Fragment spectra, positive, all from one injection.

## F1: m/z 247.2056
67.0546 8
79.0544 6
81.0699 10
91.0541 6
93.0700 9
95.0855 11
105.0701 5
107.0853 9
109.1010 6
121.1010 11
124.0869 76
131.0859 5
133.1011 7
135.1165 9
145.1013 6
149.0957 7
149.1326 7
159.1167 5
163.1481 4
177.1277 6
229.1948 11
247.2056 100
Ion formula C17H27O+; adduct and structure open. (p = 1.00). Retention time: 432 s.
Peak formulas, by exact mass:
  m/z 67.0546 C5H7+ loss of C12H20O
  m/z 79.0544 C6H7+ loss of C11H20O
  m/z 81.0699 C6H9+ loss of C11H18O
  m/z 91.0541 C7H7+ loss of C10H20O
  m/z 93.0700 C7H9+ loss of C10H18O
  m/z 95.0855 C7H11+ loss of C10H16O
  m/z 105.0701 C8H9+ loss of C9H18O
  m/z 107.0853 C8H11+ loss of C9H16O
  m/z 109.1010 C8H13+ loss of C9H14O
  m/z 131.0859 C10H11+ loss of C7H16O
  m/z 135.1165 C10H15+ loss of C7H12O
  m/z 145.1013 C11H13+ loss of C6H14O
  m/z 149.0957 C10H13O+ loss of C7H14
  m/z 149.1326 C11H17+ loss of C6H10O
  m/z 159.1167 C12H15+ loss of C5H12O
  m/z 163.1481 C12H19+ loss of C5H8O
  m/z 177.1277 C12H17O+ loss of C5H10
  m/z 229.1948 C17H25+ loss of H2O
  m/z 247.2056 C17H27O+ precursor

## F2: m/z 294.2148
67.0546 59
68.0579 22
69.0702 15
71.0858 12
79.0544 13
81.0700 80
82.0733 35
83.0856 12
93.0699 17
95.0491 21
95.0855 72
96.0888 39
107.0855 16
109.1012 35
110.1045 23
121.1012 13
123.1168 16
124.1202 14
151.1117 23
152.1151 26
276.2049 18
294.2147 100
Ion formula C18H29O3+; adduct and structure open. What was isolated is the M+1 isotope of that ion. (p = 0.94). Retention time: 425 s.

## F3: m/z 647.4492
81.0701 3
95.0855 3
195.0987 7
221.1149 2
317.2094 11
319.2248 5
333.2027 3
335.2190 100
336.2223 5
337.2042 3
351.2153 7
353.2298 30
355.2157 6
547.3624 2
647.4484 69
Tentative composition C36H64NaO8+. A better scan would help confirm this. (p = 0.74). Retention time: 441 s.
Peak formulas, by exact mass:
  m/z 195.0987 C9H16NaO3+
  m/z 317.2094 C18H30NaO3+
  m/z 319.2248 C18H32NaO3+
  m/z 335.2190 C18H32NaO4+
  m/z 353.2298 C18H34NaO5+
  m/z 647.4484 C36H64NaO8+ precursor

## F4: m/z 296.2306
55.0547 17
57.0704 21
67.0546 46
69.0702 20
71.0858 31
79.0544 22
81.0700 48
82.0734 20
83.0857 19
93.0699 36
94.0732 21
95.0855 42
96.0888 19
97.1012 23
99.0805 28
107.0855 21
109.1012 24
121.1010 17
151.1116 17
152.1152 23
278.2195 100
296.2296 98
Ion formula C18H31O3+; adduct and structure open. Likely class: Fatty Acyls. What was isolated is the M+1 isotope of that ion. (p = 0.98). Retention time: 424 s.

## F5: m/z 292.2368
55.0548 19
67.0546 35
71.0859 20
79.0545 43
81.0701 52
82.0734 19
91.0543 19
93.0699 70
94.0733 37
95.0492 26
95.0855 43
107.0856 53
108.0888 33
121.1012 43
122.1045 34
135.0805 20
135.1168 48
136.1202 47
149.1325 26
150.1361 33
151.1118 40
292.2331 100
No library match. Formula: undetermined. Small ions: 151.1118 C10H15O+, 149.1325 C11H17+, 135.1168 C10H15+, 135.0805 C9H11O+, 107.0856 C8H11+, 95.0855 C7H11+, 95.0492 C6H7O+, 93.0699 C7H9+, 91.0543 C7H7+, 81.0701 C6H9+, 79.0545 C6H7+, 71.0859 C5H11+, 67.0546 C5H7+. Retention time: 419 s.

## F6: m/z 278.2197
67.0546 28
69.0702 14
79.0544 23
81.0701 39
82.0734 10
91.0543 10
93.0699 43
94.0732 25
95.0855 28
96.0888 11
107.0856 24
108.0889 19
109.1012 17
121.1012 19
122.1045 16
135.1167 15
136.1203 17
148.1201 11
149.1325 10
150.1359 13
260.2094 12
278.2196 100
Ion formula C18H29O2+; adduct and structure open. Likely class: Fatty Acyls. What was isolated is the M+1 isotope of that ion. (p = 0.98). Retention time: 423 s.

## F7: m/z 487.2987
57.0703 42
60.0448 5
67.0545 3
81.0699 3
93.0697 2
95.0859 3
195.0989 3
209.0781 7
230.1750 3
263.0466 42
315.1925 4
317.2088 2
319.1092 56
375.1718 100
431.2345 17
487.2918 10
Tentative composition C29H44O4P+. (p = 0.66). Retention time: 438 s.
Chance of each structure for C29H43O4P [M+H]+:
  CC(C)(C)c1cc2c(c(C(C)(C)C)c1)OP(=O)(O)Oc1c(cc(C(C)(C)C)cc1C(C)(C)C)C2: 30%
  COP1(=O)Oc2c(cc(C(C)(C)C)cc2C(C)(C)C)-c2cc(C(C)(C)C)cc(C(C)(C)C)c2O1: 5%
  CC(C)(C)c1ccc2c(C(C)(C)C)c1Cc1c(C(C)(C)C)ccc(c1C(C)(C)C)OP(=O)(O)O2: 4%
  CC(C)(C)c1cc(C(C)(C)C)c2cc1Cc1cc(c(C(C)(C)C)cc1C(C)(C)C)OP(=O)(O)O2: 4%
  other: 57%
Peak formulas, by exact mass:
  m/z 57.0703 C4H9+
  m/z 263.0466 C13H12O4P+
  m/z 319.1092 C17H20O4P+ loss of C12H24
  m/z 375.1718 C21H28O4P+ loss of C8H16
  m/z 431.2345 C25H36O4P+ loss of C4H8
  m/z 487.2918 C29H44O4P+ precursor

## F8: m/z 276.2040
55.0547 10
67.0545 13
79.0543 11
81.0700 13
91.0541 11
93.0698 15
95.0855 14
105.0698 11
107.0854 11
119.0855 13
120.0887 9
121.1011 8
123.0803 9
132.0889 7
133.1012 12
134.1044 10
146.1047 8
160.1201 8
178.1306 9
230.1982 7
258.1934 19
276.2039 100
C18H27O2+; most likely C18H28O3 as [M+H-H2O]+. No structure assigned. What was isolated is the M+1 isotope of that ion. (p = 0.85). Retention time: 443 s.

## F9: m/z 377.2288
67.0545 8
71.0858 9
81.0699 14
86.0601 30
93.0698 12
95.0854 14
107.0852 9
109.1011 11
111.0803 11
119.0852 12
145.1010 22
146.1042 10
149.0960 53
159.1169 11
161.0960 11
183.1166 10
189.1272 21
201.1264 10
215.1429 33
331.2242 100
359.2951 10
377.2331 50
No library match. Formula: undetermined. Losses from the precursor: CH2O2 to 331.2242. Small ions: 159.1169 C12H15+, 149.0960 C10H13O+, 145.1010 C11H13+, 119.0852 C9H11+, 111.0803 C7H11O+, 109.1011 C8H13+, 107.0852 C8H11+, 95.0854 C7H11+, 93.0698 C7H9+, 86.0601 C4H8NO+, 81.0699 C6H9+, 71.0858 C5H11+, 67.0545 C5H7+. Retention time: 443 s.

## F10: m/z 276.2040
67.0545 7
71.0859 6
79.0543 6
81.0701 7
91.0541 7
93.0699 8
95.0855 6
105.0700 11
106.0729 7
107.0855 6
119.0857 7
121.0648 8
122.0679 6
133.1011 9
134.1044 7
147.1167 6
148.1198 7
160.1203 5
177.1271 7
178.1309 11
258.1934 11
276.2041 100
Tentative composition C18H27O2+. What was isolated is the M+1 isotope of that ion. (p = 0.88). Retention time: 420 s.

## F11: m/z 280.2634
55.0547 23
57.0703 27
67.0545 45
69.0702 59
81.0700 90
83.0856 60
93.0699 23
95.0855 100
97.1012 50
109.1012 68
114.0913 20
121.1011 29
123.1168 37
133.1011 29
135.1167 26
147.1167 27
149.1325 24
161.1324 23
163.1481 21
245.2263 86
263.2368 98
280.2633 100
Ion formula C18H34NO+; adduct and structure open. Likely class: Fatty Acyls. (p = 1.00). Retention time: 440 s.
Peak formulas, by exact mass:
  m/z 55.0547 C4H7+
  m/z 57.0703 C4H9+
  m/z 67.0545 C5H7+
  m/z 69.0702 C5H9+
  m/z 81.0700 C6H9+ loss of C12H25NO
  m/z 83.0856 C6H11+ loss of C12H23NO
  m/z 93.0699 C7H9+ loss of C11H25NO
  m/z 95.0855 C7H11+ loss of C11H23NO
  m/z 97.1012 C7H13+ loss of C11H21NO
  m/z 109.1012 C8H13+ loss of C10H21NO
  m/z 114.0913 C6H12NO+ loss of C12H22
  m/z 123.1168 C9H15+ loss of C9H19NO
  m/z 135.1167 C10H15+ loss of C8H19NO
  m/z 147.1167 C11H15+ loss of C7H19NO
  m/z 149.1325 C11H17+ loss of C7H17NO
  m/z 163.1481 C12H19+ loss of C6H15NO
  m/z 245.2263 C18H29+ loss of H2O + NH3
  m/z 263.2368 C18H31O+ loss of NH3
  m/z 280.2633 C18H34NO+ precursor

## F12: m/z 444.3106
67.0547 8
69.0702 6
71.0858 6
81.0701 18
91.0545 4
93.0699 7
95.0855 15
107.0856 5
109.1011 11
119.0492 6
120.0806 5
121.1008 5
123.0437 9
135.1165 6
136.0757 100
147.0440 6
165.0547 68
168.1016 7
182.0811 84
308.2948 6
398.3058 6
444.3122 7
A weak lead: FA 18:2 amide of tyrosine, C27H41NO4, [M+H]+. (p = 0.58). Retention time: 429 s.
Peak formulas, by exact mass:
  m/z 67.0547 C5H7+
  m/z 69.0702 C5H9+
  m/z 71.0858 C5H11+
  m/z 81.0701 C6H9+
  m/z 91.0545 C7H7+
  m/z 93.0699 C7H9+
  m/z 95.0855 C7H11+
  m/z 107.0856 C8H11+
  m/z 109.1011 C8H13+
  m/z 119.0492 C8H7O+
  m/z 120.0806 C8H10N+
  m/z 123.0437 C7H7O2+
  m/z 135.1165 C10H15+
  m/z 136.0757 C8H10NO+
  m/z 147.0440 C9H7O2+
  m/z 165.0547 C9H9O3+
  m/z 168.1016 C9H14NO2+
  m/z 182.0811 C9H12NO3+
  m/z 308.2948 C20H38NO+ loss of C7H4O3
  m/z 398.3058 C26H40NO2+ loss of CH2O2
  m/z 444.3122 C27H42NO4+ precursor

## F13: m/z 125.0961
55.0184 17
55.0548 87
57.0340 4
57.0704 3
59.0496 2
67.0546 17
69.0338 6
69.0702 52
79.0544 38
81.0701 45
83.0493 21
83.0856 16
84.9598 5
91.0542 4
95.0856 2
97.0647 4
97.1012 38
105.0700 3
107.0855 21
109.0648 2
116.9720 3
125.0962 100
C8H13O+; most likely C8H12O as [M+H]+. No structure assigned. (p = 0.79). Retention time: 418 s.
Peak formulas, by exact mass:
  m/z 55.0184 C3H3O+ loss of C5H10
  m/z 55.0548 C4H7+ loss of C4H6O
  m/z 57.0340 C3H5O+ loss of C5H8
  m/z 67.0546 C5H7+ loss of C3H6O
  m/z 69.0338 C4H5O+ loss of C4H8
  m/z 69.0702 C5H9+ loss of C3H4O
  m/z 79.0544 C6H7+ loss of C2H6O
  m/z 81.0701 C6H9+ loss of C2H4O
  m/z 83.0493 C5H7O+ loss of C3H6
  m/z 83.0856 C6H11+ loss of C2H2O
  m/z 91.0542 C7H7+ loss of CH6O
  m/z 97.0647 C6H9O+ loss of C2H4
  m/z 97.1012 C7H13+ loss of CO
  m/z 107.0855 C8H11+ loss of H2O
  m/z 125.0962 C8H13O+ precursor

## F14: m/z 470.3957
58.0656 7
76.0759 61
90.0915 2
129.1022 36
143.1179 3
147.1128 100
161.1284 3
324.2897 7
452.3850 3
Tentative composition C26H52N3O4+. (p = 0.65). Retention time: 429 s.
Peak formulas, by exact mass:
  m/z 58.0656 C3H8N+
  m/z 76.0759 C3H10NO+
  m/z 129.1022 C6H13N2O+
  m/z 147.1128 C6H15N2O2+
  m/z 324.2897 C20H38NO2+ loss of C6H14N2O2

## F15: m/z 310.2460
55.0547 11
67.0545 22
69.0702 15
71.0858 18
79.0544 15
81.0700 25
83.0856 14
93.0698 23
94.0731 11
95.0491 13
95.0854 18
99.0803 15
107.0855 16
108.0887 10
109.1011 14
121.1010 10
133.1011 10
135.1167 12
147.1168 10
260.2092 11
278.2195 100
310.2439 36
Ion formula C19H33O3+; adduct and structure open. What was isolated is the M+1 isotope of that ion. (p = 0.91). Retention time: 444 s.

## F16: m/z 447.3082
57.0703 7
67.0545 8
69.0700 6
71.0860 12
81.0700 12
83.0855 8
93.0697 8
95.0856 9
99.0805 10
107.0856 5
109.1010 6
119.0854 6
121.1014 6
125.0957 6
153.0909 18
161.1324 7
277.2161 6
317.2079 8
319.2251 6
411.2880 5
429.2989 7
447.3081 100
C25H44NaO5+; most likely C25H44O5 as [M+Na]+. No structure assigned. A better scan would help confirm this. (p = 0.70). Retention time: 442 s.
Peak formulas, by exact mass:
  m/z 57.0703 C4H9+
  m/z 67.0545 C5H7+
  m/z 69.0700 C5H9+
  m/z 71.0860 C5H11+
  m/z 81.0700 C6H9+
  m/z 83.0855 C6H11+
  m/z 93.0697 C7H9+
  m/z 95.0856 C7H11+
  m/z 99.0805 C6H11O+
  m/z 107.0856 C8H11+
  m/z 109.1010 C8H13+
  m/z 119.0854 C9H11+
  m/z 125.0957 C8H13O+
  m/z 153.0909 C9H13O2+
  m/z 161.1324 C12H17+
  m/z 277.2161 C18H29O2+ loss of C7H15NaO3
  m/z 317.2079 C18H30NaO3+ loss of C7H14O2
  m/z 319.2251 C18H32NaO3+ loss of C7H12O2
  m/z 447.3081 C25H44NaO5+ precursor

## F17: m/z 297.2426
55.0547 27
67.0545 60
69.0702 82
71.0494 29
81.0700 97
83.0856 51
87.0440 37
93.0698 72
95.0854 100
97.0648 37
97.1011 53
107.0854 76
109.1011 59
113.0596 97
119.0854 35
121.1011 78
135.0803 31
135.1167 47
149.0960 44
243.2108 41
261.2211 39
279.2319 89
A weak lead: FA 18:2;O, C18H32O3, [M+H]+. (p = 0.52). Retention time: 434 s.
Peak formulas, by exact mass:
  m/z 55.0547 C4H7+
  m/z 67.0545 C5H7+
  m/z 69.0702 C5H9+
  m/z 71.0494 C4H7O+
  m/z 81.0700 C6H9+
  m/z 83.0856 C6H11+
  m/z 87.0440 C4H7O2+
  m/z 93.0698 C7H9+
  m/z 95.0854 C7H11+
  m/z 97.0648 C6H9O+
  m/z 97.1011 C7H13+
  m/z 107.0854 C8H11+ loss of C10H22O3
  m/z 109.1011 C8H13+ loss of C10H20O3
  m/z 113.0596 C6H9O2+ loss of C12H24O
  m/z 119.0854 C9H11+ loss of C9H22O3
  m/z 135.0803 C9H11O+ loss of C9H22O2
  m/z 135.1167 C10H15+ loss of C8H18O3
  m/z 149.0960 C10H13O+ loss of C8H20O2
  m/z 243.2108 C18H27+ loss of 3 H2O
  m/z 261.2211 C18H29O+ loss of 2 H2O
  m/z 279.2319 C18H31O2+ loss of H2O

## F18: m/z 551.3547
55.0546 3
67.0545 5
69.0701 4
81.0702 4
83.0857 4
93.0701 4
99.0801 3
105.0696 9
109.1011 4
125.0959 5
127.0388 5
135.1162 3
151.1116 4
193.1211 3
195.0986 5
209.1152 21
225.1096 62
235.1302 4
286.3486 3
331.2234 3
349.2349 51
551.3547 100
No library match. Formula candidates: C29H52NaO8+ 0.15. Small ions: 151.1116 C10H15O+, 127.0388 C6H7O3+, 125.0959 C8H13O+, 109.1011 C8H13+, 105.0696 C8H9+, 93.0701 C7H9+, 83.0857 C6H11+, 81.0702 C6H9+, 69.0701 C5H9+, 67.0545 C5H7+. Retention time: 437 s.

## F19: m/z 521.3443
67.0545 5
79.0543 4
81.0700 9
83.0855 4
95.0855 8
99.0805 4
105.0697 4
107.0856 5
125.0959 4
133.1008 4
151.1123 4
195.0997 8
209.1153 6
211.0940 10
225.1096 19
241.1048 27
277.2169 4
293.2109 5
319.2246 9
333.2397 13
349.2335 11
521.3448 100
Tentative composition C28H50NaO7+. This ion alone may not settle the call. (p = 0.66). Retention time: 436 s.
Peak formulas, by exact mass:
  m/z 67.0545 C5H7+
  m/z 79.0543 C6H7+
  m/z 81.0700 C6H9+
  m/z 83.0855 C6H11+
  m/z 95.0855 C7H11+
  m/z 99.0805 C6H11O+
  m/z 105.0697 C8H9+
  m/z 107.0856 C8H11+
  m/z 125.0959 C8H13O+
  m/z 151.1123 C10H15O+
  m/z 195.0997 C9H16NaO3+
  m/z 209.1153 C10H18NaO3+
  m/z 211.0940 C9H16NaO4+
  m/z 225.1096 C10H18NaO4+
  m/z 241.1048 C10H18NaO5+
  m/z 277.2169 C18H29O2+
  m/z 293.2109 C18H29O3+
  m/z 319.2246 C18H32NaO3+
  m/z 333.2397 C19H34NaO3+ loss of C9H16O4
  m/z 521.3448 C28H50NaO7+ precursor

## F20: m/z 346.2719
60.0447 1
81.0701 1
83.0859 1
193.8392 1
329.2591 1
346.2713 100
A weak lead: NAE 18:2, C20H37NO2, [M+Na]+. This ion alone may not settle the call. (p = 0.67). Retention time: 422 s.
Peak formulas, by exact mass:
  m/z 60.0447 C2H6NO+
  m/z 81.0701 C6H9+
  m/z 83.0859 C6H11+
  m/z 346.2713 C20H37NNaO2+ precursor

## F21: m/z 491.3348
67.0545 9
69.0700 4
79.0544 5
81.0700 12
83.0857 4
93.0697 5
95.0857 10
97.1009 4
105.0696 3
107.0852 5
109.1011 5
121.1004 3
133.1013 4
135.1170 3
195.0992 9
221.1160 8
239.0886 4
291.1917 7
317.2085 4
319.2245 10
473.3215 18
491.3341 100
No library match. Formula: undetermined. Small ions: 135.1170 C10H15+, 109.1011 C8H13+, 107.0852 C8H11+, 105.0696 C8H9+, 97.1009 C7H13+, 95.0857 C7H11+, 93.0697 C7H9+, 83.0857 C6H11+, 81.0700 C6H9+, 79.0544 C6H7+, 69.0700 C5H9+, 67.0545 C5H7+. Retention time: 422 s.

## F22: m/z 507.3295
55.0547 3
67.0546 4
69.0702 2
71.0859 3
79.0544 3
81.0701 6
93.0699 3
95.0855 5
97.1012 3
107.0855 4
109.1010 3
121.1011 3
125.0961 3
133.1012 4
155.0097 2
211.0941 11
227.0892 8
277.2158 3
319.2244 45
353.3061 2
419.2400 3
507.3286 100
C27H48NaO7+; most likely C27H48O7 as [M+Na]+. No structure assigned. (p = 0.82). Retention time: 419 s.
Peak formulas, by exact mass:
  m/z 55.0547 C4H7+
  m/z 67.0546 C5H7+
  m/z 69.0702 C5H9+
  m/z 71.0859 C5H11+
  m/z 79.0544 C6H7+
  m/z 81.0701 C6H9+
  m/z 93.0699 C7H9+
  m/z 95.0855 C7H11+
  m/z 97.1012 C7H13+
  m/z 107.0855 C8H11+
  m/z 109.1010 C8H13+
  m/z 125.0961 C8H13O+
  m/z 211.0941 C9H16NaO4+
  m/z 227.0892 C9H16NaO5+
  m/z 277.2158 C18H29O2+
  m/z 319.2244 C18H32NaO3+ loss of C9H16O4
  m/z 353.3061 C22H41O3+ loss of C5H7NaO4
  m/z 419.2400 C22H36NaO6+ loss of C5H12O
  m/z 507.3286 C27H48NaO7+ precursor

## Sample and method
Source given for the study: environmental samples
Acquired on: Q Exactive
Preparation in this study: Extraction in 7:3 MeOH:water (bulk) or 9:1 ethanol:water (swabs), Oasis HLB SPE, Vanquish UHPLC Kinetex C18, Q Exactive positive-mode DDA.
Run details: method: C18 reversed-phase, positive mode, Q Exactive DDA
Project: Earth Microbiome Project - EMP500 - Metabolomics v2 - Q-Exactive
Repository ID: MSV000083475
